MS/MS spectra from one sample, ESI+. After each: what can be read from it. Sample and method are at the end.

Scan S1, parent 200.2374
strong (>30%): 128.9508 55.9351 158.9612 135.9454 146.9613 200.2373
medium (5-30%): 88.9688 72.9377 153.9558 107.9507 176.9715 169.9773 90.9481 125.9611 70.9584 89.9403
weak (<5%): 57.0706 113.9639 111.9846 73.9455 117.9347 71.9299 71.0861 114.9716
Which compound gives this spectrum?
Best ion formula, uncertain: C13H30N+. The call may need more than this one scan. Some main peaks are unassigned, so the spectrum may be mixed. Observed at 360 s.

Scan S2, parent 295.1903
strong (>30%): 221.1171 [C13H17O3+ (loss of C4H10O)] 85.0289 [C4H5O2+] 57.0706 [C4H9+] 295.1907 [C17H27O4+ precursor] 101.0237 [C4H5O3+ (loss of C13H22O)]
medium (5-30%): 175.1118 [C12H15O+ (loss of C5H12O3)] 239.1281 [C13H19O4+ (loss of C4H8)] 193.1224 [C12H17O2+ (loss of C5H10O2)] 139.1118 [C9H15O+ (loss of C8H12O3)] 73.0290 [C3H5O2+] 133.1011 [C10H13+ (loss of C7H14O4)] 83.0859 [C6H11+] 137.0599 [C8H9O2+ (loss of C9H18O2)] 165.0547 [C9H9O3+ (loss of C8H18O)] 55.0185 [C3H3O+] 203.1068 161.0954 119.0860 [C9H11+ (loss of C8H16O4)] 121.1015 [C9H13+ (loss of C8H14O4)] 195.1743 [C13H23O+ (loss of C4H4O3)] 57.0343 [C3H5O+] 123.0808 [C8H11O+ (loss of C9H16O3)] 55.0551 [C4H7+] 137.0964 [C9H13O+ (loss of C8H14O3)] 147.1170 [C11H15+ (loss of C6H12O4)] 81.0705 [C6H9+]
weak (<5%): 95.0861 [C7H11+] 179.1070 [C11H15O2+ (loss of C6H12O2)] 109.1014 160.0883 105.0702 151.1114 277.1780 107.0860 109.0647 83.0499
Best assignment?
Likely formula C17H26O4 ([M+H]+, ion C17H27O4+). (p = 0.88). Observed at 361 s.

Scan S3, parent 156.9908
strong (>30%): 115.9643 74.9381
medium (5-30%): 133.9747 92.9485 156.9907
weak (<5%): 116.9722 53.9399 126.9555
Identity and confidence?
Reads as inorganic or metal-containing ion. (p = 0.80). Observed at 361 s.

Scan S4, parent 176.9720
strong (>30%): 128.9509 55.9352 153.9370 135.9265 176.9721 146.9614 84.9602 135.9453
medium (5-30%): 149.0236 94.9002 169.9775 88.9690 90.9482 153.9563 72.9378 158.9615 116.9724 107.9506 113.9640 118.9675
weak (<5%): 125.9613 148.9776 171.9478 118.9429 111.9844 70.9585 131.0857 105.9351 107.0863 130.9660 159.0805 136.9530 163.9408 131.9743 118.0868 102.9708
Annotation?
Reads as inorganic or metal-containing ion. (p = 0.80). Observed at 363 s.

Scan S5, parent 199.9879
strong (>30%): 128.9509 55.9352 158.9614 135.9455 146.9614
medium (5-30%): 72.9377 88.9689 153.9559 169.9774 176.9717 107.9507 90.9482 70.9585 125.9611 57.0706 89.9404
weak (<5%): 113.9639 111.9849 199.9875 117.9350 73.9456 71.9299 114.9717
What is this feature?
Reads as inorganic or metal-containing ion. (p = 0.80). Observed at 363 s.

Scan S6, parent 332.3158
strong (>30%): 332.3155 [C19H42NO3+ precursor]
medium (5-30%): 122.0813 [C4H12NO3+] 57.0706 [C4H9+] 56.0502 [C3H6N+] 135.1169 [C10H15+ (loss of C9H27NO3)] 74.0606 [C3H8NO+] 285.8527 58.0659 [C3H8N+] 191.1796 308.8685 71.0862 [C5H11+] 95.0859 [C7H11+] 107.0858 [C8H11+] 118.0864 [C5H12NO2+] 109.1016 [C8H13+] 85.1017 [C6H13+] 121.1013 [C9H13+]
weak (<5%): 153.1274 [C10H17O+ (loss of C9H25NO2)] 93.0703 [C7H9+] 86.0606 [C4H8NO+] 284.2952 [C18H38NO+ (loss of CH4O2)] 69.0705 [C5H9+] 60.0452 [C2H6NO+] 119.0857 [C9H11+] 286.8571 97.0654 [C6H9O+] 149.1324 [C11H17+ (loss of C8H25NO3)] 88.0762 [C4H10NO+] 59.0499 [C3H7O+] 209.1901 55.0550 [C4H7+] 303.8632 67.0549 [C5H7+] 91.0546 [C7H7+] 68.0501 105.0702
Best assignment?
The ion is C19H42NO3+. Likely class: Organonitrogen compounds. This scan alone may not settle the call. (p = 0.95). Observed at 363 s.
Candidates for C19H42NO3 [M]+, with the chance of each: 0.13 CCCCCCCCCCCCCCC[N+](O)(CCO)CCO (in silico); 0.87 none of these

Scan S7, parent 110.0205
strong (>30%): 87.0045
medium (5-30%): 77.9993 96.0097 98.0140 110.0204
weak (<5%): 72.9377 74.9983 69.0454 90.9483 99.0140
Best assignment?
Reads as magnesium adduct ion (MgC2H4N3O+). This scan alone may not settle the call. (p = 0.90). Observed at 364 s.

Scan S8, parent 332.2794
strong (>30%): 135.1169 [C10H15+ (loss of C8H23NO4)] 285.8528 308.8687 191.1794 95.0860 [C7H11+] 57.0707 [C4H9+] 107.0859 [C8H11+] 122.0814 109.1015 [C8H13+]
medium (5-30%): 153.1275 [C10H17O+ (loss of C8H21NO3)] 56.0503 284.2940 121.1014 [C9H13+] 74.0607 88.0762 93.0703 [C7H9+] 58.0659 83.0861 [C6H11+] 71.0861 [C5H11+] 97.0653 [C6H9O+] 286.8595 303.8625 118.0863 69.0705 [C5H9+] 59.0498 [C3H7O+] 209.1897 119.0856 [C9H11+] 149.1323 [C11H17+ (loss of C7H21NO4)] 67.0547 [C5H7+] 55.0549 [C4H7+] 85.1015 [C6H13+] 81.0703 [C6H9+] 125.0960 [C8H13O+] 268.8499 91.0547 [C7H7+]
weak (<5%): 105.0701
What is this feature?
Best ion formula, uncertain: C18H38NO4+. (p = 0.82). Observed at 365 s.

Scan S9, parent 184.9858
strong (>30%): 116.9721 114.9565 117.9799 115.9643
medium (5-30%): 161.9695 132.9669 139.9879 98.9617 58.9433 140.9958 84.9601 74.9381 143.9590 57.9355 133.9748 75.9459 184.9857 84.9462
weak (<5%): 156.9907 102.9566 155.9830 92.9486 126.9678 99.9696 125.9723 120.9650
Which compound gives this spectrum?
Reads as inorganic or metal-containing ion. (p = 0.80). Observed at 366 s.

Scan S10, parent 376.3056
strong (>30%): 135.1169 [C10H15+] 151.0965 [C6H15O4+] 191.1794 [C14H23+ (loss of C6H19NO5)] 284.2942 [C18H38NO+ (loss of C2H4O4)] 88.0761 95.0860 [C7H11+] 107.0857 [C8H11+]
medium (5-30%): 89.0601 109.1015 [C8H13+] 121.1013 [C9H13+] 93.0702 [C7H9+] 97.0652 [C6H9O+] 83.0861 [C6H11+] 133.0861 57.0707 [C4H9+] 119.0853 [C9H11+] 69.0706 [C5H9+] 153.1272 [C10H17O+] 91.0545 [C7H7+] 67.0549 [C5H7+] 328.3211 58.0659 209.1894 55.0549 [C4H7+] 149.1327 [C11H17+] 56.0502
weak (<5%): 132.1014 278.9052 86.0603 104.0709 81.0703 60.0449 137.8302
Annotation?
Best ion formula, uncertain: C20H42NO5+. (p = 0.87). Observed at 366 s.

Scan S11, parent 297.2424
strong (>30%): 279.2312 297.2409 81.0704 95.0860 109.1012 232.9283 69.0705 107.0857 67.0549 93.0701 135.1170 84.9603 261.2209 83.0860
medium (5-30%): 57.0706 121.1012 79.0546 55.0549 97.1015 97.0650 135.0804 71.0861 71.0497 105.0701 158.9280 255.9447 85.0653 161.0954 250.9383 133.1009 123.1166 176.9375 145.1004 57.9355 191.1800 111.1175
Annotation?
Precursor loses 2 H2O to 261.2209. By mass alone: 135.1170 C10H15+, 123.1166 C9H15+, 121.1012 C9H13+, 111.1175 C8H15+, 109.1012 C8H13+, 107.0857 C8H11+, 97.1015 C7H13+, 97.0650 C6H9O+, 95.0860 C7H11+, 93.0701 C7H9+, 85.0653 C5H9O+, 83.0860 C6H11+, 81.0704 C6H9+, 79.0546 C6H7+, 71.0861 C5H11+, 71.0497 C4H7O+, 69.0705 C5H9+, 67.0549 C5H7+, 57.0706 C4H9+, 55.0549 C4H7+. No confident formula. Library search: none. Observed at 366 s.

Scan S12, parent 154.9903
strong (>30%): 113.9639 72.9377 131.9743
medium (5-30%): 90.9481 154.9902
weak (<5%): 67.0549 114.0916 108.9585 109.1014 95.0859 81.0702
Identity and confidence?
Reads as inorganic or metal-containing ion. (p = 0.80). Observed at 368 s.

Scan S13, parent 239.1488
strong (>30%): 89.0602 [C4H9O2+ (piece *CCOCCO)] 133.0860 [C6H13O3+ (piece *CCOCCOCCO)]
medium (5-30%): 192.9106 210.9208 239.1455 215.9269 177.1120 [C8H17O4+ (piece *CCOCCOCCOCCO)] 57.0706 [C4H9+ (loss of C6H14O6)] 56.9654 55.9350 174.9005 95.0859 [C7H11+ (loss of C3H12O6)] 81.0704 [C6H9+ (loss of C4H14O6)]
weak (<5%): 67.0550 [C5H7+ (loss of C5H16O6)] 233.9382 90.9772 195.1224 105.0335 151.0965 198.0011
What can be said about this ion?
Likely pentaethylene glycol, OCCOCCOCCOCCOCCO (C10H22O6, [M+H]+). (p = 0.89). Observed at 369 s.
Candidates for C10H22O6 [M+H]+, with the chance of each: 0.89 pentaethylene glycol, OCCOCCOCCOCCOCCO; 0.11 none of these

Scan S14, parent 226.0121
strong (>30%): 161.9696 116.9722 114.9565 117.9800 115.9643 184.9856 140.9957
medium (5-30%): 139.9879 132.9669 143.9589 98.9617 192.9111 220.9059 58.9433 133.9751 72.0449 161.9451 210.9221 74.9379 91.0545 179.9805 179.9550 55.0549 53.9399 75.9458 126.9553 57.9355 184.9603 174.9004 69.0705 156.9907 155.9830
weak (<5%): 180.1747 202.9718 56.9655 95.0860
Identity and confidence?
Reads as inorganic or metal-containing ion. (p = 0.80). Observed at 370 s.

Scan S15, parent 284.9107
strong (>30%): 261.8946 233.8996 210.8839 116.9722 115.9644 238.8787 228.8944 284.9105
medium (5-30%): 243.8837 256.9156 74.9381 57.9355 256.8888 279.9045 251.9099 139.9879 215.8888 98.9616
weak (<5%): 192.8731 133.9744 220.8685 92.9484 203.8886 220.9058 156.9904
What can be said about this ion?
Reads as inorganic or metal-containing ion. (p = 0.80). Observed at 371 s.

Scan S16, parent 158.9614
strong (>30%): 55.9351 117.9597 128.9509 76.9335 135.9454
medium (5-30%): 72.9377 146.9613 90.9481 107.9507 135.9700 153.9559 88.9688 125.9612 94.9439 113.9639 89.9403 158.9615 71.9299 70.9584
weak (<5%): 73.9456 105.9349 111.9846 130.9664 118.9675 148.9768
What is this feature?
Reads as inorganic or metal-containing ion. (p = 0.80). Observed at 372 s.

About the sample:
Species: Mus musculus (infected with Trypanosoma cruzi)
Instrument: Q Exactive
This injection: method: polar C18, positive mode, Q Exactive; material: blood plasma; treatment: carnitine; extract: methanol (100%); health: chronic Chagas disease; latitude and longitude as deposited: 35.19 N, 97.44 W
Title: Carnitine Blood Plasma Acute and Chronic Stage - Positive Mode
